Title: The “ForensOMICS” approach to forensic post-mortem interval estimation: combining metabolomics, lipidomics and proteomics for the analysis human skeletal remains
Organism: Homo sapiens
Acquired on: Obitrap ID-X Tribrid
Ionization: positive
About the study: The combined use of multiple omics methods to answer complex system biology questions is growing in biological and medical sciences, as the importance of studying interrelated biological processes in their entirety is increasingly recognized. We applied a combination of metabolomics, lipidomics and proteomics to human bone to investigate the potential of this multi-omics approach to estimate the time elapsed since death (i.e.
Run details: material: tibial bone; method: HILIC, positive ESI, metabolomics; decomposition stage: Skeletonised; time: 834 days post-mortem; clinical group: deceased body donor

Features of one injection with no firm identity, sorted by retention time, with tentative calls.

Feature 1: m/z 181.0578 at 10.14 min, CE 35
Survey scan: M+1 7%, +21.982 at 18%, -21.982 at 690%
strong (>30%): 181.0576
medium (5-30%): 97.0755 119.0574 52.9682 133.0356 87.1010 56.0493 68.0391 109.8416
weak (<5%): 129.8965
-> Likely 5-hydroxyectoine, CC1=NC(C(=O)O)C(O)CN1 (C6H10N2O3, [M+Na]+). Likely class: Carboxylic acids and derivatives. This ion alone may not settle the call.
Peak assignments: m/z 181.0576 C6H10N2NaO3+ (precursor); m/z 119.0574 C5H8N2Na+; m/z 97.0755 C5H9N2+; m/z 56.0493 C3H6N+

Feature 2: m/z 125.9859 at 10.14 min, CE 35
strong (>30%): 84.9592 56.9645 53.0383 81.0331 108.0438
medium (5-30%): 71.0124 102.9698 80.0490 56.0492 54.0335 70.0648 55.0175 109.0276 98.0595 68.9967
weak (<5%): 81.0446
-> No formula scored well. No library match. The spectrum may be mixed.

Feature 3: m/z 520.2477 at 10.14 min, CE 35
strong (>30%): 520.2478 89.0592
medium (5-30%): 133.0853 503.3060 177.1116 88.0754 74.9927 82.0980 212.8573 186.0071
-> No formula scored well. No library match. The spectrum may be mixed.

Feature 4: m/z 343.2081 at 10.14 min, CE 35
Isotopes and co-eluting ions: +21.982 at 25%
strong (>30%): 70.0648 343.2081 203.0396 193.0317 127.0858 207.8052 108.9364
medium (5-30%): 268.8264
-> Ion formula probably C14H27N6O4+. This scan alone may not settle the call.

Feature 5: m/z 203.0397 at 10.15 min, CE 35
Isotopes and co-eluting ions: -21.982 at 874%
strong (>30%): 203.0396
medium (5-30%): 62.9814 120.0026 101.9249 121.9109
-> Likely inorganic or metal-containing ion.

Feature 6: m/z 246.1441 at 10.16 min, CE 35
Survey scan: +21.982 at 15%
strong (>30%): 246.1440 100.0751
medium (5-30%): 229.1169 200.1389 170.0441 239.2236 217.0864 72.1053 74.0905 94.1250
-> Ion formula probably C10H20N3O4+. This scan alone may not settle the call.
Peak assignments: m/z 246.1440 C10H20N3O4+ (precursor); m/z 229.1169 C10H17N2O4+; m/z 200.1389 C9H18N3O2+; m/z 100.0751 C5H10NO+

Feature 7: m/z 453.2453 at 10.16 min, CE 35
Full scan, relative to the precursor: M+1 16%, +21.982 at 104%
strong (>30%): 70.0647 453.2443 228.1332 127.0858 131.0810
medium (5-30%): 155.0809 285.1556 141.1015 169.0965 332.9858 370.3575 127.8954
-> No formula scored well. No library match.

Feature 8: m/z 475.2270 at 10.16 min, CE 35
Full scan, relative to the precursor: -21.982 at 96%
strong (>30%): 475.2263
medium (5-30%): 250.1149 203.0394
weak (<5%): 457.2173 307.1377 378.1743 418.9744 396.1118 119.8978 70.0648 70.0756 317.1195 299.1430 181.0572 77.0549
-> No formula scored well. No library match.

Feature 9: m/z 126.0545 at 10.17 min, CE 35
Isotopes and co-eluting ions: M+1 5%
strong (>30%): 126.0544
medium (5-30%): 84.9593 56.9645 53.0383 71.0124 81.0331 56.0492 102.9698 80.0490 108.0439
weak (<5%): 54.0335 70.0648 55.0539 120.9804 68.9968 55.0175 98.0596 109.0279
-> Ion C6H8NO2+, likely [M+H]+ of C6H7NO2; structure open.
Candidates for C6H7NO2 [M+H]+, with the chance of each: 7-methyl-4H-1,4-oxazepin-5-one, CC1=CC(=O)NC=CO1 0.09; 2-methyl-4H-1,4-oxazepin-5-one, CC1=CNC(=O)C=CO1 0.06; Cc1occc(=O)c1N (in silico) 0.04; 2-methyl-1,4-oxazepin-6-ol, CC1=CN=CC(O)=CO1 0.03; Cc1c(N)occc1=O (in silico) 0.03; not listed 0.75
Peak assignments: m/z 126.0544 C6H8NO2+ (precursor); m/z 109.0279 C6H5O2+; m/z 108.0439 C6H6NO+; m/z 98.0596 C5H8NO+; m/z 81.0331 C5H5O+; m/z 80.0490 C5H6N+; m/z 71.0124 C3H3O2+; m/z 70.0648 C4H8N+; m/z 68.9968 C3HO2+; m/z 56.0492 C3H6N+; m/z 55.0539 C4H7+; m/z 55.0175 C3H3O+; m/z 54.0335 C3H4N+; m/z 53.0383 C4H5+

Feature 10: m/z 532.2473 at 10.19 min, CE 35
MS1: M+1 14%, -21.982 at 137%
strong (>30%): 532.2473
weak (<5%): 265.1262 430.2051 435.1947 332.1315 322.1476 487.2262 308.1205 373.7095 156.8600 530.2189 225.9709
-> Ion C22H35N7NaO7+, likely [M+Na]+ of C22H35N7O7; structure open. Likely class: Polypeptides. This ion alone may not settle the call.
Peak assignments: m/z 532.2473 C22H35N7NaO7+ (precursor); m/z 487.2262 C21H32N6NaO6+; m/z 435.1947 C17H28N6NaO6+; m/z 332.1315 C13H19N5NaO4+; m/z 322.1476 C12H21N5NaO4+

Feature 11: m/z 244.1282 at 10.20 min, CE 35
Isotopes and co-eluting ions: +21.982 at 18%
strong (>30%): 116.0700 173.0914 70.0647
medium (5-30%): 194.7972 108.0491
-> Tentatively alanylglycyl-proline, CC(N)C(=O)NCC(=O)N1CCCC1C(=O)O or a related isomer (C10H17N3O4, [M+H]+).
Candidates for C10H17N3O4 [M+H]+, with the chance of each: alanylglycyl-proline, CC(N)C(=O)NCC(=O)N1CCCC1C(=O)O 0.63; not listed 0.37
Peak assignments: m/z 173.0914 C7H13N2O3+; m/z 116.0700 C5H10NO2+; m/z 70.0647 C4H8N+

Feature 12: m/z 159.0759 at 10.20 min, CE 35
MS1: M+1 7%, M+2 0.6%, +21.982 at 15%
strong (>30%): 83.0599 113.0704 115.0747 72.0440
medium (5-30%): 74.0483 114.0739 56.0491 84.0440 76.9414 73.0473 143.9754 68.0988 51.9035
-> Tentatively 5-hydroxyectoine, CC1=NC(C(=O)O)C(O)CN1 (C6H10N2O3, [M+H]+).
Candidates for C6H10N2O3 [M+H]+, with the chance of each: 5-hydroxyectoine, CC1=NC(C(=O)O)C(O)CN1 0.56; not listed 0.44
Peak assignments: m/z 113.0704 C5H9N2O+; m/z 84.0440 C4H6NO+; m/z 83.0599 C4H7N2+; m/z 72.0440 C3H6NO+; m/z 56.0491 C3H6N+

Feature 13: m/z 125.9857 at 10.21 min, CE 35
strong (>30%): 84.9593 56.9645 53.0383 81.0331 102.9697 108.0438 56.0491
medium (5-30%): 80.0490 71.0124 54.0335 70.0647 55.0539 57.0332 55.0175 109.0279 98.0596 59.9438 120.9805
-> No formula scored well. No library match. The spectrum may be mixed.

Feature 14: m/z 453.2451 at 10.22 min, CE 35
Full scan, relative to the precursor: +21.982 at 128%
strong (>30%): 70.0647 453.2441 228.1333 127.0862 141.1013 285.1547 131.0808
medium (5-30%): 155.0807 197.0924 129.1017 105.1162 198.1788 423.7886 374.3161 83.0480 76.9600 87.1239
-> No formula scored well. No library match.

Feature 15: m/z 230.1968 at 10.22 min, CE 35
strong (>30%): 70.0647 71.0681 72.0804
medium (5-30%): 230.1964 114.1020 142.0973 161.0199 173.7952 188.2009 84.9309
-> Ion C10H24N5O+, likely [M+H]+ of C10H23N5O; structure open. Likely class: Carboxylic acids and derivatives. This scan alone may not settle the call. The spectrum may be mixed.
Candidates for C10H23N5O [M+H]+, with the chance of each: CC(C)C(N)C(=O)NCCCCNC(=N)N (in silico) 0.14; CC(C)C(NC(=O)C(N)CCCN)C(=N)N 0.04; N=C(NCCCCN)NCCCCNC=O (in silico) 0.03; not listed 0.79
Peak assignments: m/z 230.1964 C10H24N5O+ (precursor); m/z 142.0973 C6H12N3O+; m/z 114.1020 C5H12N3+; m/z 72.0804 C4H10N+; m/z 70.0647 C4H8N+

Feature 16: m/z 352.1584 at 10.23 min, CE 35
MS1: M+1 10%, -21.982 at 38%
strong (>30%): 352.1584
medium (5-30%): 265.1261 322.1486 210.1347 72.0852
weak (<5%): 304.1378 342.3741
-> Neutral losses: CH2O to 322.1486. No formula scored well. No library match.

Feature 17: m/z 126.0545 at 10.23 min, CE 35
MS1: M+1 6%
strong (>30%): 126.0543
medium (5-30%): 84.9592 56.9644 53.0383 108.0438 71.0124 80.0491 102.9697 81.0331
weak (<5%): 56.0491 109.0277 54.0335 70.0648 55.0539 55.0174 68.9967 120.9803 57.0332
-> Ion C6H8NO2+, likely [M+H]+ of C6H7NO2; structure open.
Candidates for C6H7NO2 [M+H]+, with the chance of each: 7-methyl-4H-1,4-oxazepin-5-one, CC1=CC(=O)NC=CO1 0.09; 2-methyl-4H-1,4-oxazepin-5-one, CC1=CNC(=O)C=CO1 0.06; Cc1occc(=O)c1N (in silico) 0.04; 2-methyl-1,4-oxazepin-6-ol, CC1=CN=CC(O)=CO1 0.03; Cc1c(N)occc1=O (in silico) 0.03; not listed 0.75
Peak assignments: m/z 126.0543 C6H8NO2+ (precursor); m/z 109.0277 C6H5O2+; m/z 108.0438 C6H6NO+; m/z 81.0331 C5H5O+; m/z 80.0491 C5H6N+; m/z 71.0124 C3H3O2+; m/z 70.0648 C4H8N+; m/z 68.9967 C3HO2+; m/z 57.0332 C3H5O+; m/z 56.0491 C3H6N+; m/z 55.0539 C4H7+; m/z 55.0174 C3H3O+; m/z 54.0335 C3H4N+; m/z 53.0383 C4H5+

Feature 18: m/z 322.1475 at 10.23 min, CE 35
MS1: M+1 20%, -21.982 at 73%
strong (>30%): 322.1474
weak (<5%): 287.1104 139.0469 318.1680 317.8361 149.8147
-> Ion formula probably C12H21N5NaO4+. This ion alone may not settle the call.

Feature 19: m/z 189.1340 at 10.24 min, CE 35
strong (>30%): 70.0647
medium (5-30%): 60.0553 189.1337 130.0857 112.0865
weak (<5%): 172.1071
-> Likely Arginine methyl ester, COC(=O)C(N)CCCN=C(N)N or a close isomer (C7H16N4O2, [M+H]+). Likely class: Carboxylic acids and derivatives.
Peak assignments: m/z 189.1337 C7H17N4O2+ (precursor); m/z 172.1071 C7H14N3O2+; m/z 130.0857 C6H12NO2+; m/z 112.0865 C5H10N3+; m/z 70.0647 C4H8N+

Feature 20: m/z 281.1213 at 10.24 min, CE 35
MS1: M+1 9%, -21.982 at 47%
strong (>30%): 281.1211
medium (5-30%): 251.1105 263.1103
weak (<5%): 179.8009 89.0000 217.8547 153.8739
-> Ion formula probably C10H18N4NaO4+. This scan alone may not settle the call.
Peak assignments: m/z 281.1211 C10H18N4NaO4+ (precursor); m/z 263.1103 C10H16N4NaO3+; m/z 251.1105 C9H16N4NaO3+; m/z 89.0000 C4H2NaO+

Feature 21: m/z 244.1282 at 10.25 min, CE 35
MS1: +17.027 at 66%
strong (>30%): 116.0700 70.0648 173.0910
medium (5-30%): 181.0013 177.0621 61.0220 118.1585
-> Tentatively alanylglycyl-proline, CC(N)C(=O)NCC(=O)N1CCCC1C(=O)O or a related isomer (C10H17N3O4, [M+H]+).
Candidates for C10H17N3O4 [M+H]+, with the chance of each: alanylglycyl-proline, CC(N)C(=O)NCC(=O)N1CCCC1C(=O)O 0.60; not listed 0.40
Peak assignments: m/z 173.0910 C7H13N2O3+; m/z 116.0700 C5H10NO2+; m/z 70.0648 C4H8N+

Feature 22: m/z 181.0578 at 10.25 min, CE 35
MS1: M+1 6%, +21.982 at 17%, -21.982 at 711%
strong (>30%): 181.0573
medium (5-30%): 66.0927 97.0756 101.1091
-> Ion formula C6H10N2NaO3+; adduct and structure open. This ion alone may not settle the call.

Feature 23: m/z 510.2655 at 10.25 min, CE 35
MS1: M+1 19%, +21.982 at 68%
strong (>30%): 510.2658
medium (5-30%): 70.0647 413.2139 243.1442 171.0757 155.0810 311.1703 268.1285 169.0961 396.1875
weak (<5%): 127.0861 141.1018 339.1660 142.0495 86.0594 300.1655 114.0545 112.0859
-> Ion C22H36N7O7+, likely [M+H]+ of C22H35N7O7; structure open. Likely class: Polypeptides.
Peak assignments: m/z 510.2658 C22H36N7O7+ (precursor); m/z 339.1660 C17H25NO6+•; m/z 311.1703 C14H23N4O4+; m/z 300.1655 C12H22N5O4+; m/z 243.1442 C10H19N4O3+; m/z 171.0757 C7H11N2O3+; m/z 169.0961 C8H13N2O2+; m/z 155.0810 C7H11N2O2+; m/z 142.0495 C6H8NO3+; m/z 141.1018 C7H13N2O+; m/z 127.0861 C6H11N2O+; m/z 114.0545 C5H8NO2+; m/z 112.0859 C5H10N3+; m/z 86.0594 C4H8NO+; m/z 70.0647 C4H8N+

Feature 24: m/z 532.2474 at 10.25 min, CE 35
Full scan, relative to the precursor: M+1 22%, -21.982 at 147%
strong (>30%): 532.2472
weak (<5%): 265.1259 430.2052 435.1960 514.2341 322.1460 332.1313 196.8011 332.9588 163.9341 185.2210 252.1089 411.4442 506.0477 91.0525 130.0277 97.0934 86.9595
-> Ion C22H35N7NaO7+, likely [M+Na]+ of C22H35N7O7; structure open. Likely class: Polypeptides. This ion alone may not settle the call.
Peak assignments: m/z 532.2472 C22H35N7NaO7+ (precursor); m/z 435.1960 C19H27N6O6+; m/z 332.1313 C13H19N5NaO4+; m/z 265.1259 C10H18N4NaO3+; m/z 252.1089 C13H15N3NaO+

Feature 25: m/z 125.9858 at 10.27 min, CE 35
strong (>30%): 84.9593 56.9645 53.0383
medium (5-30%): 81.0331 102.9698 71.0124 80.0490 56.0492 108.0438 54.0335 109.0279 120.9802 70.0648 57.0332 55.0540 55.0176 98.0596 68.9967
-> No formula scored well. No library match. The spectrum may be mixed.
